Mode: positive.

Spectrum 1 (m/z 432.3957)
(81.0694,8) (C6H9+)
(88.1114,10) (C5H14N+)
(95.0843,7)
(125.1077,100) (C7H13N2+)
(144.0824,10)
(362.3421,68) (C24H44NO+ (C3H6N2 lost))
(363.3465,14)
(429.3209,11)
(430.3222,7)
(432.3956,51) (C27H50N3O+ (precursor))
Assignment: C27H50N3O+; most likely C27H49N3O as [M+H]+. No structure assigned. Likely class: Fatty Acyls. A better scan would help confirm this. (p = 0.83). RT 522 s.
Ranked candidates for C27H49N3O [M+H]+: CCCCCCCCCCC=CCCCCCCCCCC(=O)NCCc1ncc[nH]1 (in silico), p=7%; not listed, p=93%

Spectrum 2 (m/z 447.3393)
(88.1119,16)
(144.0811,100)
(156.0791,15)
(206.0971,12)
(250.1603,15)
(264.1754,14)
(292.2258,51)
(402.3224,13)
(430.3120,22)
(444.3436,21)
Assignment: Losses from the precursor: NH3 to 430.3120. Fragments with one fitting formula: 88.1119 C5H14N+. RT 524 s.

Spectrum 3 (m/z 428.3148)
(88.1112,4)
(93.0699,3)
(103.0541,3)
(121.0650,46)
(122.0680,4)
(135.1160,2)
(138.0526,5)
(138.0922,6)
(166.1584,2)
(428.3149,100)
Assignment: Fragments with one fitting formula: 121.0650 C8H9O+, 103.0541 C8H7+, 93.0699 C7H9+. RT 530 s.

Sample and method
Mass spectrometer: maXis
Run type: standard
Method: LC-MS/MS positive mode, maXis Q-ToF
Material: synthetic N-acyl amide mixture from C20:2 fatty acid
Data set: Synthetic mixtures of acyl amides
Keywords: acyl amides, lipid
Accession: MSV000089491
